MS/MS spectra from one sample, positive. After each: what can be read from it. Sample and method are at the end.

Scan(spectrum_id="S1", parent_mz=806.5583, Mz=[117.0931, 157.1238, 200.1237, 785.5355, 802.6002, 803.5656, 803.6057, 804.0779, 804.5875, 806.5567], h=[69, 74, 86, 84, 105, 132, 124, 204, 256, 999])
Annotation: Formula: undetermined. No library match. It comes off at 565 s.

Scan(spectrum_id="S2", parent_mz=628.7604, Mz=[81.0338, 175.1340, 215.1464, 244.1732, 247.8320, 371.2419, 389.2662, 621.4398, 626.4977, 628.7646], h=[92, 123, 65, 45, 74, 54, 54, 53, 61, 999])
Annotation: Reads as inorganic or metal-containing ion. This scan alone may not settle the call. It comes off at 568 s.

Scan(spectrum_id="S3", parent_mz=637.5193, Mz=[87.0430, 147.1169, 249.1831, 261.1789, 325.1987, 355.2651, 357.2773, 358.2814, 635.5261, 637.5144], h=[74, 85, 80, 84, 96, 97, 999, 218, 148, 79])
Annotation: Tentative composition C42H69O4+. This scan alone may not settle the call. It comes off at 567 s.
Peak assignments: 87.0430 C4H7O2+ | 147.1169 C11H15+ | 249.1831 C16H25O2+ | 357.2773 C24H37O2+ | 637.5144 precursor

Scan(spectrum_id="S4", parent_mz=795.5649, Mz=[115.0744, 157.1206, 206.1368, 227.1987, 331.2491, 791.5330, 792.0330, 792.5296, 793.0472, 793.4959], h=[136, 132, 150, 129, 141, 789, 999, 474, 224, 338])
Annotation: Formula: undetermined. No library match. It comes off at 566 s.

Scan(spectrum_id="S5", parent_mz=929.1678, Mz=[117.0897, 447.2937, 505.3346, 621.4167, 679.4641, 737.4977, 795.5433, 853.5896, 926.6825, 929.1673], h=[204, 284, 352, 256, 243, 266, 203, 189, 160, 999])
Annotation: Formula: undetermined. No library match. It comes off at 572 s.

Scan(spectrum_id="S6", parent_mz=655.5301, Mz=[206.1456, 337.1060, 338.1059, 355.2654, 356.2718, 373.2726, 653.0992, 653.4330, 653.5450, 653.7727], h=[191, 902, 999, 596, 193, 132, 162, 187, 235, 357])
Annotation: The ion is C42H71O5+. It comes off at 591 s.

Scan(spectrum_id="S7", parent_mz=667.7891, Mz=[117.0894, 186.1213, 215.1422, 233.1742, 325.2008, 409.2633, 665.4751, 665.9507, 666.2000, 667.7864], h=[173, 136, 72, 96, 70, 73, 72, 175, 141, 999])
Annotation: Reads as inorganic or metal-containing ion. This scan alone may not settle the call. It comes off at 593 s.

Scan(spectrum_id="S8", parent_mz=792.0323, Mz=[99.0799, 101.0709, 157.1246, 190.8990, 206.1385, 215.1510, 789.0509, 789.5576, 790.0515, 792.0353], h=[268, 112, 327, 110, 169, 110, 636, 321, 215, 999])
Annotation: Low-mass fragments fit 101.0709 C4H9N2O+. Formula: undetermined. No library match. It comes off at 565 s.

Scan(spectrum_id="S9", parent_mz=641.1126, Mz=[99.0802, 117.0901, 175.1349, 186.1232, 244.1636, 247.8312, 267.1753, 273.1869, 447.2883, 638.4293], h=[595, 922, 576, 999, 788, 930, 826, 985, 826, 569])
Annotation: Tentative composition C30H25O16+. This scan alone may not settle the call. Some main peaks are unassigned, so the spectrum may be mixed. It comes off at 587 s.

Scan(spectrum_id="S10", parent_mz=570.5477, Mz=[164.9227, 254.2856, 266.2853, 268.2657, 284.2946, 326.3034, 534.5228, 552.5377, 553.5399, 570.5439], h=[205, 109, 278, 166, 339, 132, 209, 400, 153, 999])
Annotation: The ion is C35H72NO4+. This scan alone may not settle the call. It comes off at 580 s.

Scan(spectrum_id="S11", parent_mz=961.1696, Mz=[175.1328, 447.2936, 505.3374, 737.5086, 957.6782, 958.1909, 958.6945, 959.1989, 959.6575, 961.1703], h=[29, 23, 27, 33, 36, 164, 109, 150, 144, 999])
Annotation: Formula: undetermined. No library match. It comes off at 583 s.

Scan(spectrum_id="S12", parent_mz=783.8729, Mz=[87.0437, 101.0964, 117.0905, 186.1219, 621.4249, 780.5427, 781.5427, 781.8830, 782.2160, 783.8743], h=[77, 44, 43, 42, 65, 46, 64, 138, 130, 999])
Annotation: Low-mass fragments fit 101.0964 C6H13O+, 87.0437 C4H7O2+. Formula: undetermined. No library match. It comes off at 588 s.

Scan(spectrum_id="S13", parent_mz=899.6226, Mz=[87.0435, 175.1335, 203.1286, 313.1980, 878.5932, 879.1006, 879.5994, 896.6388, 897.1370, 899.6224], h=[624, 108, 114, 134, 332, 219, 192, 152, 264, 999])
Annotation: Low-mass fragments fit 87.0435 C4H7O2+. Formula: undetermined. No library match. It comes off at 571 s.

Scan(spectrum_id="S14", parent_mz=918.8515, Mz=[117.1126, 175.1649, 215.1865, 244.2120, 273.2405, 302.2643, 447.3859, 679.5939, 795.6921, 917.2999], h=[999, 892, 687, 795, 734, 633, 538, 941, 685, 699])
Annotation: Low-mass fragments fit 117.1126 C4H13N4+. Formula: undetermined. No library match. It comes off at 576 s.

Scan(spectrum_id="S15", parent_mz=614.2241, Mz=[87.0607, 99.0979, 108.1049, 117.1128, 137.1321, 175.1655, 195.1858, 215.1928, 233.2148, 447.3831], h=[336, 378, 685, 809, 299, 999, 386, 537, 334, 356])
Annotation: Low-mass fragments fit 137.1321 C10H17+, 117.1128 C4H13N4+. Formula: undetermined. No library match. It comes off at 576 s.

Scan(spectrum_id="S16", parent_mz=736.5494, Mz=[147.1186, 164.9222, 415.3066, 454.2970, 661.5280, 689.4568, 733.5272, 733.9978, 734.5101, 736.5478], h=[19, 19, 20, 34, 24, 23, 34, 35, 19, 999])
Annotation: Tentative composition C44H75NNaO6+. This ion alone may not settle the call. It comes off at 574 s.

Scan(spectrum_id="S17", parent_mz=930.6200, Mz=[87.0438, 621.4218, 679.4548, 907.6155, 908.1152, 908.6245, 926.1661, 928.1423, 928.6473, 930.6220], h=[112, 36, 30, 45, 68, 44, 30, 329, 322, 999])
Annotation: Low-mass fragments fit 87.0438 C4H7O2+. Formula: undetermined. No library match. It comes off at 580 s.

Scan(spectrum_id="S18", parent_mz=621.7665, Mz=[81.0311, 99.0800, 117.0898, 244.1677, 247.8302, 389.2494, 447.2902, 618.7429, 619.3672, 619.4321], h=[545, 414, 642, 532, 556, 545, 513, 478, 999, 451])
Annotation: Formula: undetermined. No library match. It comes off at 572 s.

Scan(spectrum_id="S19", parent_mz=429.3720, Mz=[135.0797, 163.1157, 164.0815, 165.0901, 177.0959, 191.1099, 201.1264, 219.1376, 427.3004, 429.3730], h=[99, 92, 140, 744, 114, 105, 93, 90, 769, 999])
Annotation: The ion is C29H49O2+. This scan alone may not settle the call. It comes off at 580 s.

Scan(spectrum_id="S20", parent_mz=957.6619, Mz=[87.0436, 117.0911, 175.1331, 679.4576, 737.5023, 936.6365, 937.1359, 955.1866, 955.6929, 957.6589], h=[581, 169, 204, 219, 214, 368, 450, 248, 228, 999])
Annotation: Low-mass fragments fit 117.0911 C6H13O2+, 87.0436 C4H7O2+. Formula: undetermined. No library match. It comes off at 592 s.

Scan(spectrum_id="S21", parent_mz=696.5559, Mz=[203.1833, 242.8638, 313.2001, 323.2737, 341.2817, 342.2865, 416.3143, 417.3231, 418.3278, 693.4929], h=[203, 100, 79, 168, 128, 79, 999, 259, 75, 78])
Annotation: Tentative composition C44H74NO5+. It comes off at 589 s.
Peak assignments: 313.2001 C17H29O5+ | 323.2737 C24H35+ | 341.2817 C24H37O+ | 416.3143 C26H42NO3+ | 417.3231 C26H43NO3+•

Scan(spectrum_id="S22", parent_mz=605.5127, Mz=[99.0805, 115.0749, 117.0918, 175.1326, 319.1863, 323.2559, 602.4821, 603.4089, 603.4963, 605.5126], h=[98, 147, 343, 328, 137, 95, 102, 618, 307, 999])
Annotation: Tentative composition C36H70NaO5+. This ion alone may not settle the call. It comes off at 572 s.

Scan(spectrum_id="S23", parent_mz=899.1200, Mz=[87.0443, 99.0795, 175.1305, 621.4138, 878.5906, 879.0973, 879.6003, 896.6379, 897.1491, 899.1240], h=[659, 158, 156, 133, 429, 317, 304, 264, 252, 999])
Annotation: Low-mass fragments fit 87.0443 C4H7O2+. Formula: undetermined. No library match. It comes off at 570 s.

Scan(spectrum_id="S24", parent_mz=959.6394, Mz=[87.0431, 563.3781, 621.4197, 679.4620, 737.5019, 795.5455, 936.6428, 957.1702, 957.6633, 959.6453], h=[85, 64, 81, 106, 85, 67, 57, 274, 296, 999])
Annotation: Low-mass fragments fit 87.0431 C4H7O2+. Formula: undetermined. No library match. It comes off at 590 s.

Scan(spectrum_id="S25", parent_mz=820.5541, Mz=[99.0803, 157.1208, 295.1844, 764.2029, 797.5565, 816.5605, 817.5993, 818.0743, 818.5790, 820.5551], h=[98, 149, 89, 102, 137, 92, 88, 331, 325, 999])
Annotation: Formula: undetermined. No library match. It comes off at 577 s.

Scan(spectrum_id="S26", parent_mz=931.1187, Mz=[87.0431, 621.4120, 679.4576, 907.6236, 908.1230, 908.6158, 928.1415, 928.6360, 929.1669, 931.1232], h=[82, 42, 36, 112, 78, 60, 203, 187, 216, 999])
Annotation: Low-mass fragments fit 87.0431 C4H7O2+. Formula: undetermined. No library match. It comes off at 579 s.

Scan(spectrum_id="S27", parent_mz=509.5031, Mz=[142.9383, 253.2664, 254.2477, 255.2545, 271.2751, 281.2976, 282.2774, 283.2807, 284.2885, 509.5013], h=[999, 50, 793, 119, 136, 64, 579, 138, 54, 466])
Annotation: The ion is C32H65N2O2+. It comes off at 581 s.
Peak assignments: 254.2477 C16H32NO+ | 271.2751 C16H35N2O+ | 282.2774 C18H36NO+ | 509.5013 precursor

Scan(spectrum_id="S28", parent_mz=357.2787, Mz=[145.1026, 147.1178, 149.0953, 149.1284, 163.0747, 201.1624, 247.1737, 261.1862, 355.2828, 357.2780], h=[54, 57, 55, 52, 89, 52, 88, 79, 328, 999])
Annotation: Tentative composition C24H37O2+. It comes off at 582 s.

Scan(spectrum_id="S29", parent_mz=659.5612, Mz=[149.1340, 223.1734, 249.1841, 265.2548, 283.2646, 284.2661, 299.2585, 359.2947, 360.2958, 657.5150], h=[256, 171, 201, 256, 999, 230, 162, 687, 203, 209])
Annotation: Tentative composition C42H75O5+. This scan alone may not settle the call. It comes off at 585 s.

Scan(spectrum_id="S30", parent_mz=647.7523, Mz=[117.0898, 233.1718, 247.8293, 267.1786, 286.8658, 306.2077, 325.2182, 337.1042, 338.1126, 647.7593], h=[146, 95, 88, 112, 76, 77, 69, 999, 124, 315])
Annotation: Formula: undetermined. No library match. It comes off at 593 s.

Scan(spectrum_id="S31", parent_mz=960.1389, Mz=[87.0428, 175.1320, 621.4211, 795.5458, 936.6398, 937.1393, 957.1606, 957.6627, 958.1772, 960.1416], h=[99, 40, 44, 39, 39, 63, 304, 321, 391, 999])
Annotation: Formula: undetermined. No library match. It comes off at 592 s.

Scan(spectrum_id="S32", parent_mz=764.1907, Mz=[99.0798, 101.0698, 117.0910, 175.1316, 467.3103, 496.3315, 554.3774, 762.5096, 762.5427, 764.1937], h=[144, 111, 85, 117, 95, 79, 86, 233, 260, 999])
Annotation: Low-mass fragments fit 117.0910 C6H13O2+, 101.0698 C4H9N2O+. Formula: undetermined. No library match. It comes off at 565 s.

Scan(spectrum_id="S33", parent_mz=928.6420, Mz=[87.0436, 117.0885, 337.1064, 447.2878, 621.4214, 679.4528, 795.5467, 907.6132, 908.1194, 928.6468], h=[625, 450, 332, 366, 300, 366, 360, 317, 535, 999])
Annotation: Low-mass fragments fit 87.0436 C4H7O2+. Formula: undetermined. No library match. It comes off at 579 s.

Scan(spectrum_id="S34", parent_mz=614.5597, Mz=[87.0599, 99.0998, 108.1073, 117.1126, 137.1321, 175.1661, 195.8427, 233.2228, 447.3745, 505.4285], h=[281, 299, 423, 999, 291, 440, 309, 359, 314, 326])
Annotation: Low-mass fragments fit 137.1321 C10H17+, 117.1126 C4H13N4+. Formula: undetermined. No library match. It comes off at 575 s.

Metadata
Species: Homo sapiens
Mass spectrometer: maXis
Material: feces
Project: Danone fermentation study
Accession: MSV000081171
